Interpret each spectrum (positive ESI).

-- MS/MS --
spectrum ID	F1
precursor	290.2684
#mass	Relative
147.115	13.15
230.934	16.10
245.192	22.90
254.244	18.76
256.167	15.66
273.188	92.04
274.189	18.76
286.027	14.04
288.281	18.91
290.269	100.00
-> Best ion formula, uncertain: C16H36NO3+. A better scan would help confirm this. Much of the strong signal is not assigned to this ion. Observed at 285 s.

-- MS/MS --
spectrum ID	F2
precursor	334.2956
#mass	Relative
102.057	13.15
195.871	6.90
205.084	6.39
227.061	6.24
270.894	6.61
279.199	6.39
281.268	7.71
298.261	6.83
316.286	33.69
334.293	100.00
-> Losses from the precursor: H2O to 316.286. Best ion formula, uncertain: C18H40NO4+. A better scan would help confirm this. Observed at 287 s.

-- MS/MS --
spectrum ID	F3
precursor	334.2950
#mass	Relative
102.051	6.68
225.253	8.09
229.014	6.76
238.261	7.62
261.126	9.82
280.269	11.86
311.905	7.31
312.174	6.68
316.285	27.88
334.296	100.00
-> Losses from the precursor: H2O to 316.285. Best ion formula, uncertain: C18H40NO4+. A better scan would help confirm this. Observed at 289 s.

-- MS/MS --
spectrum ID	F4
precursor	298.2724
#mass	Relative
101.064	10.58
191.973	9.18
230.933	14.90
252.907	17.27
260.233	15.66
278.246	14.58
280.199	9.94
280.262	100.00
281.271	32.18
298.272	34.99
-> Losses from the precursor: H2O to 280.262. C18H36NO2+; most likely C18H35NO2 as [M+H]+. No structure assigned. Observed at 290 s.

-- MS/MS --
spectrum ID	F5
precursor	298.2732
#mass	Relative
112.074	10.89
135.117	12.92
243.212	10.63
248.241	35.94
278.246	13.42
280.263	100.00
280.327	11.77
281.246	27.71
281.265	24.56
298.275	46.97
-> Losses from the precursor: NH3 to 281.246, H2O to 280.263. Fragment formulas: 281.246 C18H33O2+, 280.263 C18H34NO+. C18H36NO2+; most likely C18H35NO2 as [M+H]+. No structure assigned. Observed at 291 s.

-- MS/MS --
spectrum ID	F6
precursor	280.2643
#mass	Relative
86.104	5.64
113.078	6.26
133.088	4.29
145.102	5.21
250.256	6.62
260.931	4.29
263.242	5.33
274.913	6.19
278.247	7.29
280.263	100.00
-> Losses from the precursor: CH2O to 250.256. Assigned ions: 250.256 C17H32N+, 145.102 C11H13+. Best ion formula, uncertain: C18H34NO+. Observed at 291 s.

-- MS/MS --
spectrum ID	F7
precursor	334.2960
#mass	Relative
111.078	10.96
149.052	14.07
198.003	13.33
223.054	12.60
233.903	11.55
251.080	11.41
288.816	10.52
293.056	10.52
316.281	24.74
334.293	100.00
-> Best ion formula, uncertain: C18H40NO4+. A better scan would help confirm this. Observed at 292 s.

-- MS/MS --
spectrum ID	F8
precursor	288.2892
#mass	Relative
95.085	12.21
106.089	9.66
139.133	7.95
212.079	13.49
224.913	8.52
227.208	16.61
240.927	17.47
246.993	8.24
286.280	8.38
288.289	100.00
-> Best ion formula, uncertain: C17H38NO2+. A better scan would help confirm this. Observed at 293 s.

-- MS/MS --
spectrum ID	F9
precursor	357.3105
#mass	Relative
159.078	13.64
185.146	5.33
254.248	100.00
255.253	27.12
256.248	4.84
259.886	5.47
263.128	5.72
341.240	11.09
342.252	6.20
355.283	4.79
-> Best ion formula, uncertain: C20H41N2O3+. A better scan would help confirm this. Observed at 295 s.
Structure candidates for C20H40N2O3 [M+H]+, most likely first: carboxymethyl-dimethyl-[3-(tridecanoylamino)propyl]azanium, CCCCCCCCCCCCC(=O)NCCC[N+](C)(C)CC(=O)[O-] (0.36); none of these (0.64)

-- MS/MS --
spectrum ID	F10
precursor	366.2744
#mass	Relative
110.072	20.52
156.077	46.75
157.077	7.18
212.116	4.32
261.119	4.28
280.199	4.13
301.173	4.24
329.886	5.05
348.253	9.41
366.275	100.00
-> Fragments: 156.077 C6H10N3O2+, 110.072 C5H8N3+. Tentatively His-C14:0, CCCCCCCCCCCCCC(=O)NC(Cc1ncc[nH]1)C(=O)O or a related isomer (C20H35N3O3, [M+H]+). Class: Carboxylic acids and derivatives. Observed at 301 s.
Structure candidates for C20H35N3O3 [M+H]+, most likely first: C14:0 N-Acyl Histidine, CCCCCCCCCCCCCC(=O)NC(Cc1cnc[nH]1)C(=O)O (0.09); His-C14:0, CCCCCCCCCCCCCC(=O)NC(Cc1ncc[nH]1)C(=O)O (0.07); none of these (0.84)

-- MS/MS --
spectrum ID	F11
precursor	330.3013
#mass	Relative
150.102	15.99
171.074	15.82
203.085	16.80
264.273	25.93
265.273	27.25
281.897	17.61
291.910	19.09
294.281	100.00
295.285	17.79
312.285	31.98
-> Losses from the precursor: 2 H2O to 294.281. Best ion formula, uncertain: C19H40NO3+. Observed at 302 s.

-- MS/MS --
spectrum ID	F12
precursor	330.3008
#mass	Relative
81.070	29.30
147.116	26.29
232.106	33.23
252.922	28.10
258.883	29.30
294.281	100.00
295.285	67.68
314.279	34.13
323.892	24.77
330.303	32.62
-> Losses from the precursor: 2 H2O to 294.281. Fragments: 294.281 C19H36NO+, 81.070 C6H9+. Best ion formula, uncertain: C19H40NO3+. Observed at 304 s.

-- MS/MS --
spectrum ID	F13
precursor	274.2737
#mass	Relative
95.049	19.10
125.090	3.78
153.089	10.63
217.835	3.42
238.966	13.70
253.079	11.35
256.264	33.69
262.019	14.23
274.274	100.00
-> Losses from the precursor: H2O to 256.264. Best ion formula, uncertain: C16H36NO2+. Observed at 305 s.

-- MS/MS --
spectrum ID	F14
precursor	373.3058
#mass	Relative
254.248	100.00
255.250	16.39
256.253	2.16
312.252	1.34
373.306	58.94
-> Likely CCCCCCCCCCCCCC(=O)NCCN(CCO)CC(=O)O or a close isomer (C20H40N2O4, [M+H]+). Class: Carboxylic acids and derivatives. Observed at 306 s.
Structure candidates for C20H40N2O4 [M+H]+, most likely first: CCCCCCCCCCCCCC(=O)NCCN(CCO)CC(=O)O (0.81); none of these (0.19)

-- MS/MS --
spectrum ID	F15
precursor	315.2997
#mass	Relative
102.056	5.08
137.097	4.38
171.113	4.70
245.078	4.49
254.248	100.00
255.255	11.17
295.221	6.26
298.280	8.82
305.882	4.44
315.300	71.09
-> Best ion formula, uncertain: C18H39N2O2+. A better scan would help confirm this. Observed at 308 s.

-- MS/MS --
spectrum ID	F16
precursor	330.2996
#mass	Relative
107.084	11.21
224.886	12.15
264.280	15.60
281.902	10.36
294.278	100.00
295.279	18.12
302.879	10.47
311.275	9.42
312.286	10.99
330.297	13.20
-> Losses from the precursor: H2O to 312.286, 2 H2O to 294.278. Assigned ions: 312.286 C19H38NO2+, 294.278 C19H36NO+, 107.084 C8H11+. Best ion formula, uncertain: C19H40NO3+. Observed at 309 s.
Structure candidates for C19H39NO3 [M+H]+, most likely first: Penaresidin A, CCC(C)C(O)CCCCCCCCCCC1NC(CO)C1O (0.08); Penaresidin B, CC(C)CC(O)CCCCCCCCCCC1NC(CO)C1O (0.04); none of these (0.88)

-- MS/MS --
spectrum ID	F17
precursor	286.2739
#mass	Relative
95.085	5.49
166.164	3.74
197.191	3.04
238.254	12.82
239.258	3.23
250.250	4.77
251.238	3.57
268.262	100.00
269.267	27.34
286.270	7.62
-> Losses from the precursor: H2O to 268.262. Peaks explained: 268.262 C17H34NO+, 238.254 C16H32N+. Tentatively 1-aminoheptadec-3-ene-1,2-diol, CCCCCCCCCCCCCC=CC(O)C(N)O or a related isomer (C17H35NO2, [M+H]+). Observed at 312 s.

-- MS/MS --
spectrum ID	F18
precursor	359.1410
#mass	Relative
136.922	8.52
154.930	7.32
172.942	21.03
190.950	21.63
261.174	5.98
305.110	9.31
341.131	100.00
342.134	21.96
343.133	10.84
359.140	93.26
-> Losses from the precursor: H2O to 341.131. Ranked ion formulas (unconfirmed): C13H29O7P2+, score 0.09. Observed at 318 s.

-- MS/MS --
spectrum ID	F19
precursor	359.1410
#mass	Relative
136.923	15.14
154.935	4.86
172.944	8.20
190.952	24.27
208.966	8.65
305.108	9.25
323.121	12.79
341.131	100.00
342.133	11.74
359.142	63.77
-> Losses from the precursor: H2O to 341.131, 2 H2O to 323.121. Observed at 319 s.

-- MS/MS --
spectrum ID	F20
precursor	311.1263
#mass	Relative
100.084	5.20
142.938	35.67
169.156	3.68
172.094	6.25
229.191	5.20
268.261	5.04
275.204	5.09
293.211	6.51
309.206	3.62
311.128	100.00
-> Best ion formula, uncertain: C19H19O4+. The call may need more than this one scan. Observed at 319 s.

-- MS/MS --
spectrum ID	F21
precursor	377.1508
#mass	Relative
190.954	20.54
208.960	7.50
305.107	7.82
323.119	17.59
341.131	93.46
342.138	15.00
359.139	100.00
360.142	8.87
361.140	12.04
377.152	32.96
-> Losses from the precursor: H2O to 359.139, 2 H2O to 341.131, 3 H2O to 323.119. Best ion formula, uncertain: C22H21N2O4+. A better scan would help confirm this. Observed at 319 s.
Structure candidates for C22H20N2O4 [M+H]+, most likely first: 2,5-bis(4-methylanilino)terephthalic acid, Cc1ccc(Nc2cc(C(=O)O)c(Nc3ccc(C)cc3)cc2C(=O)O)cc1 (0.24); 2,5-bis(2-methylanilino)terephthalic acid, Cc1ccccc1Nc1cc(C(=O)O)c(Nc2ccccc2C)cc1C(=O)O (0.06); none of these (0.70)

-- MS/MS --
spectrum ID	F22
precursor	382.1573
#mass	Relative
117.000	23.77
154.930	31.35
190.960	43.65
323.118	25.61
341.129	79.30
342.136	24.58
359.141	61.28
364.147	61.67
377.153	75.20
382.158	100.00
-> Losses from the precursor: H2O to 364.147. Observed at 320 s.

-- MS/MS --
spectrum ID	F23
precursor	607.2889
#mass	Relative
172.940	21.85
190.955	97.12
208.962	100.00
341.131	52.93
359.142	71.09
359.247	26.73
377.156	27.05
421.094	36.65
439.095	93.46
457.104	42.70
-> Unknown. Observed at 320 s.

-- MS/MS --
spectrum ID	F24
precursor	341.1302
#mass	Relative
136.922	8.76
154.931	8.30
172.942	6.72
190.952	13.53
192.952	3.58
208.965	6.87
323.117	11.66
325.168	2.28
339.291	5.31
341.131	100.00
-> Losses from the precursor: H2O to 323.117. Observed at 320 s.

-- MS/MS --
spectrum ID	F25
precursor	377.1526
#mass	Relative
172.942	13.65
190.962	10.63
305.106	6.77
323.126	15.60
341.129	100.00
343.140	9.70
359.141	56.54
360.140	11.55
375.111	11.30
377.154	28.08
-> Losses from the precursor: H2O to 359.141, 2 H2O to 341.129. Best ion formula, uncertain: C22H21N2O4+. A better scan would help confirm this. Observed at 321 s.
Structure candidates for C22H20N2O4 [M+H]+, most likely first: 2,5-bis(4-methylanilino)terephthalic acid, Cc1ccc(Nc2cc(C(=O)O)c(Nc3ccc(C)cc3)cc2C(=O)O)cc1 (0.24); 2,5-bis(2-methylanilino)terephthalic acid, Cc1ccccc1Nc1cc(C(=O)O)c(Nc2ccccc2C)cc1C(=O)O (0.06); none of these (0.70)

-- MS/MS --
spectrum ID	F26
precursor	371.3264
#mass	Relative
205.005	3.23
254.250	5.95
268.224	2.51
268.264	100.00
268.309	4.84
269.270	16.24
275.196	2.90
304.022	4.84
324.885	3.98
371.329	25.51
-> Fragment formulas: 268.264 C17H34NO+, 254.250 C16H32NO+. Best ion formula, uncertain: C21H43N2O3+. Observed at 323 s.

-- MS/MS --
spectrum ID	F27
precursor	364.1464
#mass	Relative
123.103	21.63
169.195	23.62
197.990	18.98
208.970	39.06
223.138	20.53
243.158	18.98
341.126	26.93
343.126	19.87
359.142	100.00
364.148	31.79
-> Unassigned. Observed at 323 s.

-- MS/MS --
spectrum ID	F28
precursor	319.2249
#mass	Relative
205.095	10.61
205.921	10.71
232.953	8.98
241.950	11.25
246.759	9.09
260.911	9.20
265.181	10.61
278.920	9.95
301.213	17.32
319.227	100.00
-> Losses from the precursor: H2O to 301.213. Best ion formula, uncertain: C18H32NaO3+. This ion alone may not settle the call. Observed at 330 s.

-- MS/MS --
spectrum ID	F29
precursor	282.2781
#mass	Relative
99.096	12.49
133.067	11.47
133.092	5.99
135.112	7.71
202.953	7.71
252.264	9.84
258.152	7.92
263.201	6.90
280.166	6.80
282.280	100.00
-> Ion formula C18H36NO+; adduct and structure open. A better scan would help confirm this. Observed at 331 s.

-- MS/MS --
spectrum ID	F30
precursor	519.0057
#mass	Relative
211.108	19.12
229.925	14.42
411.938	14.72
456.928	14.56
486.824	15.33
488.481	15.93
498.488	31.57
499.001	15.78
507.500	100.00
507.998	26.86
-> Losses from the precursor: HF to 499.001. Observed at 331 s.

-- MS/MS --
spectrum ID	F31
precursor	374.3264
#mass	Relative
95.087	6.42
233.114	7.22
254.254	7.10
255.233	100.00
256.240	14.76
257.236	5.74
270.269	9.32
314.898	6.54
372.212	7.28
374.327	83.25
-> Best ion formula, uncertain: C21H44NO4+. A better scan would help confirm this. Observed at 332 s.

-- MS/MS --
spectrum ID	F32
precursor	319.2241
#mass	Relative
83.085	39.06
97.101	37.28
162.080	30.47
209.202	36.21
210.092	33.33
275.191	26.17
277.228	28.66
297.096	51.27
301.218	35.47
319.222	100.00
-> Best ion formula, uncertain: C18H32NaO3+. This ion alone may not settle the call. Much of the strong signal is not assigned to this ion. Observed at 333 s.

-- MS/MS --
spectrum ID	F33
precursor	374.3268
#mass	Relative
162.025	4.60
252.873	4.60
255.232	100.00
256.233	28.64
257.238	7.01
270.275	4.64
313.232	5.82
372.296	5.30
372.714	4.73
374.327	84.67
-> Best ion formula, uncertain: C21H44NO4+. A better scan would help confirm this. Observed at 333 s.

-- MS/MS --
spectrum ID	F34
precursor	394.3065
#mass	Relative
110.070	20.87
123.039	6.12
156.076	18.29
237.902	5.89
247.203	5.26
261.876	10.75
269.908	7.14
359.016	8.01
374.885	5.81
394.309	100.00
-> Peaks explained: 247.203 C12H27N2O3+, 156.076 C6H10N3O2+, 110.070 C5H8N3+. Best ion formula, uncertain: C22H40N3O3+. Observed at 334 s.

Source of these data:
Source: Homo sapiens
MS platform: maXis
Method: C18 reverse phase, ESI positive, maXis
Material: facial skin swab
Extract: ethanol-water 1:1
Clinical group: healthy
Study: Shiseido skin samples
Tags: skin, beauty products
